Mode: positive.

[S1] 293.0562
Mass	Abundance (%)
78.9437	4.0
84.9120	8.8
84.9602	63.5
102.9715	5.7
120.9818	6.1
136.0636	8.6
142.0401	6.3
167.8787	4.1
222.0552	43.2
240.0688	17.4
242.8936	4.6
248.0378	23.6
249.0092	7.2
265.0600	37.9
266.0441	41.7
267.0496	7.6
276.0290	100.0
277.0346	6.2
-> Probably not a sample metabolite as such: iron adduct ion, FeC10H18N2O3Na+. Confidence 0.80. It comes off at 0.7 min.

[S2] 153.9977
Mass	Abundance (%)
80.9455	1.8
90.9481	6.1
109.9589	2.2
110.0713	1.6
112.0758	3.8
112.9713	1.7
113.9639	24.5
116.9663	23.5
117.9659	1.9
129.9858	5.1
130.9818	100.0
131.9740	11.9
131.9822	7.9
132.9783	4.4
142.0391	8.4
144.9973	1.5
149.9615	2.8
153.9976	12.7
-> Likely inorganic or metal-containing ion. Confidence 0.80. It comes off at 0.7 min.

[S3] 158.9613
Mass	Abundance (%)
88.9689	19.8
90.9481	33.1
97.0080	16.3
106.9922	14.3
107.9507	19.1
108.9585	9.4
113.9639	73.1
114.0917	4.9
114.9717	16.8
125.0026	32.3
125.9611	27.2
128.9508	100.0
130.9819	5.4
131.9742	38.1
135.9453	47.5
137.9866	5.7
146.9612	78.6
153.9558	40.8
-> Likely inorganic or metal-containing ion. Confidence 0.80. It comes off at 0.7 min.

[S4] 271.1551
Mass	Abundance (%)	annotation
100.1136	2.2
106.0654	5.8	C7H8N+
108.0696	5.5
114.1279	4.2
123.0918	100.0	C7H11N2+
124.0952	8.6
149.0708	4.8	C8H9N2O+
156.1400	2.5
156.1746	72.9
157.1781	9.1
182.0361	2.8
186.2240	2.9
191.0411	1.1
200.0458	1.3
210.9242	2.2
219.0194	1.8
248.9036	1.2
253.0697	2.0
-> Tentative composition C15H19N4O+. This scan alone may not settle the call. Confidence 0.71. It comes off at 0.7 min.
Chance of each structure for C15H18N4O [M+H]+: 1,3-bis(5-amino-2-methylphenyl)urea, Cc1ccc(N)cc1NC(=O)Nc1cc(N)ccc1C 0.23; 1,3-bis(3-amino-4-methylphenyl)urea, Cc1ccc(NC(=O)Nc2ccc(C)c(N)c2)cc1N 0.06; something else 0.71

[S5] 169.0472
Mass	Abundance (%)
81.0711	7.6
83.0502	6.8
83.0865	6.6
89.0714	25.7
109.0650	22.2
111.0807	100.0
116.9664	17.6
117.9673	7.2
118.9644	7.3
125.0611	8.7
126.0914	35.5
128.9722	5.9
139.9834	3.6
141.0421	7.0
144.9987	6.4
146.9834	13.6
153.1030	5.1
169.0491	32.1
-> Tentative composition C6H10NaO4+. Some main peaks are unassigned, so the spectrum may be mixed. It comes off at 0.7 min.

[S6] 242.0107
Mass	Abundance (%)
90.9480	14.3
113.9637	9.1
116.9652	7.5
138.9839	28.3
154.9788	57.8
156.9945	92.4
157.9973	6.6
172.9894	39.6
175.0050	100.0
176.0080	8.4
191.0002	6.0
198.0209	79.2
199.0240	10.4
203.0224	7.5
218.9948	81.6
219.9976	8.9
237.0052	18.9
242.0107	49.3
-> Probably not a sample metabolite as such: iron adduct ion, FeC8H12NO4+. Confidence 0.91. It comes off at 0.7 min.

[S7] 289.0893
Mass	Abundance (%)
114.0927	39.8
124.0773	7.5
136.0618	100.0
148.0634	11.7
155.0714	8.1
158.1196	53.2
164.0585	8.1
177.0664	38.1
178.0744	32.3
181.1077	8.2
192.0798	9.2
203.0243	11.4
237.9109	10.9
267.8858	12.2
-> Unknown. It comes off at 0.8 min.

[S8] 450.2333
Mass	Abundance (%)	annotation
83.0503	5.4	C5H7O+
83.0866	1.5
111.0443	12.2	C6H7O2+
127.0762	3.5
129.0562	4.0
155.0702	100.0
156.0733	9.5
173.0807	22.7
199.0990	1.5
217.1069	18.6	C10H17O5+
218.1119	1.6
231.0880	1.7
345.1578	1.8
389.1821	10.3	C18H29O9+
390.1880	1.9
433.2066	75.4	C20H33O10+
434.2098	21.4
435.2206	3.6
-> Likely 1,4,7,14,17,20-hexaoxacyclohexacosane-8,13,21,26-tetrone, O=C1CCCCC(=O)OCCOCCOC(=O)CCCCC(=O)OCCOCCO1 (C20H32O10, [M+NH4]+). Class: Carboxylic acids and derivatives. Confidence 0.74. It comes off at 0.8 min.
Chance of each structure for C20H32O10 [M+NH4]+: 1,4,7,14,17,20-hexaoxacyclohexacosane-8,13,21,26-tetrone, O=C1CCCCC(=O)OCCOCCOC(=O)CCCCC(=O)OCCOCCO1 0.74; something else 0.26

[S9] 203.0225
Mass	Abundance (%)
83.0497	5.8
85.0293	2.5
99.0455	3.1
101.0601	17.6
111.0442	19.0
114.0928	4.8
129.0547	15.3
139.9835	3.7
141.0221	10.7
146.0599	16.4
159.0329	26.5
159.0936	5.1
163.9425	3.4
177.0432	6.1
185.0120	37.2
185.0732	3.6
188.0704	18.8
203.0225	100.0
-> Neutral losses: H2O to 185.0120, CO2 to 159.0329. Low-mass fragments fit 99.0455 C5H7O2+, 85.0293 C4H5O2+. It comes off at 0.8 min.

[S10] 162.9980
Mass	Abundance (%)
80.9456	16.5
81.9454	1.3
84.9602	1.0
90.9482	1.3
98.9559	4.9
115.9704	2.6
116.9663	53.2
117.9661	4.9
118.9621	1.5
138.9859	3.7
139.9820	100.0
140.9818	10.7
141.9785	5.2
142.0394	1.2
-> Likely inorganic or metal-containing ion. Confidence 0.80. It comes off at 0.8 min.

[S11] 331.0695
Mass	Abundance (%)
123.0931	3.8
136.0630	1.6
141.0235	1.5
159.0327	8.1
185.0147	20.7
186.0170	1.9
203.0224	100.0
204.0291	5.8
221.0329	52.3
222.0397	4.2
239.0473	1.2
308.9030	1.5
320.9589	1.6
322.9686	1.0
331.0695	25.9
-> Tentative formulas, best first: C12H16N2O7P+ (88% of fragment height); C11H15N4O6S+ (91% of fragment height). It comes off at 0.9 min.

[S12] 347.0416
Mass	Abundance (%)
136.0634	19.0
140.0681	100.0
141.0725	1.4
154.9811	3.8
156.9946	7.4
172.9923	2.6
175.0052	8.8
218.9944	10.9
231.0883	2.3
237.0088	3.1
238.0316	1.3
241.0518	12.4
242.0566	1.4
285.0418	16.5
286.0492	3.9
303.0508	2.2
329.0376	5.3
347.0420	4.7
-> Probably not a sample metabolite as such: iron adduct ion, FeC12H19O8+. This scan alone may not settle the call. Confidence 0.72. It comes off at 0.9 min.

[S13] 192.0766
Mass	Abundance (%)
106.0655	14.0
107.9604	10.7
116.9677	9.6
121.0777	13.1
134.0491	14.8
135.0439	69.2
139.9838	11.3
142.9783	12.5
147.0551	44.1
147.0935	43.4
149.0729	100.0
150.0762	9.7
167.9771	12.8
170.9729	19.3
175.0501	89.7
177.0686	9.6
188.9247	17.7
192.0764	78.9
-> Composition C9H10N3O2+; not identified further. This scan alone may not settle the call. It comes off at 0.9 min.

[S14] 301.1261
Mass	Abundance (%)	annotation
81.0710	2.4
83.9266	1.1
97.0295	1.3
102.0917	62.4	C5H12NO+
123.1089	2.4
123.1184	19.0
136.0636	10.0	C7H8N2O+•
175.9738	1.4
177.0668	5.9
203.0085	1.7
203.0255	8.3
214.0587	14.9	C9H9N3NaO2+
221.0359	2.0
301.1259	100.0	precursor
-> Ion C13H18N4NaO3+, likely [M+Na]+ of C13H18N4O3; structure open. This ion alone may not settle the call. Confidence 0.78. It comes off at 0.9 min.

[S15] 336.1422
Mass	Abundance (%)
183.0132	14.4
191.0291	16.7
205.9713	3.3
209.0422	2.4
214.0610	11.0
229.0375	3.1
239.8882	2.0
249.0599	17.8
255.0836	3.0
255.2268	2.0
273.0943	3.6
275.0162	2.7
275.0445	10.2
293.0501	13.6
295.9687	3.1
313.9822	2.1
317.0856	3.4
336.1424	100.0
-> Probably not a sample metabolite as such: calcium adduct ion, CaC17H28O2S+. Confidence 0.62. It comes off at 0.9 min.

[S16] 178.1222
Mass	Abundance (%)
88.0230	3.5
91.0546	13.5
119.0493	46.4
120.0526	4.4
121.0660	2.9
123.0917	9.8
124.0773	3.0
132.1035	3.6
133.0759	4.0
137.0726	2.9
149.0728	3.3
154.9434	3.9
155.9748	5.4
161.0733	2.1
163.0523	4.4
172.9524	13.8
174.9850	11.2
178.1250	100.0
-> Tentative formulas, best first: C11H16NO+ (26% of fragment height). Neutral losses: C3H9N to 119.0493. Low-mass fragments fit 123.0917 C7H11N2+, 121.0660 C8H9O+, 91.0546 C7H7+. Commonly read as 91.0546 (benzyl or tropylium), though other structures fit. It comes off at 0.9 min.

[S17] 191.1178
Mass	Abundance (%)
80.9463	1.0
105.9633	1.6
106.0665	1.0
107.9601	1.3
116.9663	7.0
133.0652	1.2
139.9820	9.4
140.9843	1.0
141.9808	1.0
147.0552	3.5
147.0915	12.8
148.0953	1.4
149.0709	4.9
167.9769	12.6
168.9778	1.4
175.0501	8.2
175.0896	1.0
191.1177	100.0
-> Tentative composition C11H15N2O+. This scan alone may not settle the call. It comes off at 0.9 min.

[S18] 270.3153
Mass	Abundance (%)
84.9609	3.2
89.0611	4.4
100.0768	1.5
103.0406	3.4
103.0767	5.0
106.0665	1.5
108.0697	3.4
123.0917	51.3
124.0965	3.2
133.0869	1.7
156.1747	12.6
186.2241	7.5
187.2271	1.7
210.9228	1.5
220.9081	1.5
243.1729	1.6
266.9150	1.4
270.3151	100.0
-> Tentative composition C18H40N+. This scan alone may not settle the call. It comes off at 1.0 min.

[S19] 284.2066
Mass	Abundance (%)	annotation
83.0863	2.1
87.0451	2.3
89.0602	77.7	C4H9O2+
90.0639	1.9
107.0714	2.5
133.0860	57.4
134.0902	3.7
135.1191	1.7
136.0632	2.6
151.0977	5.6	C6H15O4+
152.0587	2.1
177.1149	8.4
235.7908	2.2
239.1487	100.0	C10H23O6+
240.1568	8.3
274.9159	2.4
-> Tentatively 3,6,9,12,15-Pentaoxaheptadecan-1-ol, CCOCCOCCOCCOCCOCCO (C12H26O6, [M+NH4]+). Class: Organooxygen compounds. Confidence 0.55. It comes off at 1.0 min.
Chance of each structure for C12H26O6 [M+NH4]+: 3,6,9,12,15-Pentaoxaheptadecan-1-ol, CCOCCOCCOCCOCCOCCO 0.55; something else 0.45

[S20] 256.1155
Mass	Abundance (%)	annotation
81.0709	1.7
84.9608	4.7
89.0602	47.5	C4H9O2+
90.0642	1.9
107.0713	1.7
123.1183	6.2
133.0876	37.2
134.0909	1.8
140.0683	21.4	C5H11NNaO2+
151.0886	14.1
177.1138	2.6	C8H17O4+
200.9209	1.9
218.9316	2.8
232.9299	1.6
234.9552	6.9
239.1487	32.2
240.1546	3.1
256.1152	100.0	precursor
-> Ion C10H19NNaO5+, likely [M+Na]+ of C10H19NO5; structure open. This scan alone may not settle the call. Confidence 0.85. It comes off at 1.0 min.

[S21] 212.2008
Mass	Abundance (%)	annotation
81.0705	8.7	C6H9+
83.0869	4.9	C6H11+
84.9608	1.3
88.0762	10.0	C4H10NO+
112.1134	1.1	C7H14N+
114.1281	19.3	C7H16N+
115.1324	1.3
130.1244	6.1
137.1082	1.1
155.0712	1.9
169.9348	1.7
183.9148	1.8
188.9265	1.6
193.9314	1.5
196.1707	1.1	C12H22NO+
201.9250	1.8
203.9403	1.8
212.2007	100.0	precursor
-> Ion C13H26NO+, likely [M+H]+ of C13H25NO; structure open. This scan alone may not settle the call. Confidence 0.79. It comes off at 1.0 min.

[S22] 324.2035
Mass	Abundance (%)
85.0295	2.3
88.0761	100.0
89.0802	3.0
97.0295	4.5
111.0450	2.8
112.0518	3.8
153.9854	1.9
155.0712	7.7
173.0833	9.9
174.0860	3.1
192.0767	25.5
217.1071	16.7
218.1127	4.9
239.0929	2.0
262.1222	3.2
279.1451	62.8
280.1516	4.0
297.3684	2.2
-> Neutral losses: C2H7N to 279.1451. Low-mass fragments fit 88.0761 C4H10NO+. It comes off at 1.0 min.

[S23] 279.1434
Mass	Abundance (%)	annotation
88.0762	100.0	C4H10NO+
89.0611	6.8
89.0802	4.8
107.0716	5.2	C4H11O3+
128.0723	10.7
136.0635	9.8
149.0233	33.2	C8H5O3+
149.0729	6.0
155.0721	8.0
173.0830	6.8
175.0524	6.0
192.0766	17.6	C9H10N3O2+
193.1002	6.6
200.9216	6.0
219.0764	22.4	C11H11N2O3+
228.9171	6.1
237.0902	7.8
256.9123	5.0
-> Ion C13H19N4O3+, likely [M+H]+ of C13H18N4O3; structure open. Confidence 0.88. It comes off at 1.0 min.

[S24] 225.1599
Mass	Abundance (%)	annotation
84.0819	4.4	C5H10N+
89.0609	7.4
103.0768	7.5
114.0915	97.1	C6H12NO+
115.0963	8.4
159.0340	6.9
183.0153	8.0
185.0143	7.6
185.9295	3.3
192.0789	4.3
201.9755	3.3
203.0225	28.8
203.9387	13.3
208.9467	10.7
209.1404	3.9
220.9081	5.0
221.0367	11.2
225.1595	100.0	precursor
-> Tentative composition C12H21N2O2+. Confidence 0.53. It comes off at 1.0 min.

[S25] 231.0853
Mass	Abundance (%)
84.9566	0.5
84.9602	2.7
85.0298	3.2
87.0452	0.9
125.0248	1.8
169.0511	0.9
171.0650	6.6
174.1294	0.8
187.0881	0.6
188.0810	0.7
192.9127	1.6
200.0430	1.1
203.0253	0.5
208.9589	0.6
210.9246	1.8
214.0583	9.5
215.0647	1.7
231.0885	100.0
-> Tentative formulas, best first: C9H12N4NaO2+ (54% of fragment height). Neutral losses: NH3 to 214.0583, CH5N to 200.0430, C2H4O2 to 171.0650. Low-mass fragments fit 87.0452 C4H7O2+. It comes off at 1.0 min.

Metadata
Source: Homo sapiens
Mass spectrometer: Q Exactive
Study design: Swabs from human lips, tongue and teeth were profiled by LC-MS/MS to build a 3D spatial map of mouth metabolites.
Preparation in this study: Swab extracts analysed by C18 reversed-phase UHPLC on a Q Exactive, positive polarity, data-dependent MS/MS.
Method: C18 RP-UHPLC, Q Exactive, positive mode
Material: mouth swab
Project: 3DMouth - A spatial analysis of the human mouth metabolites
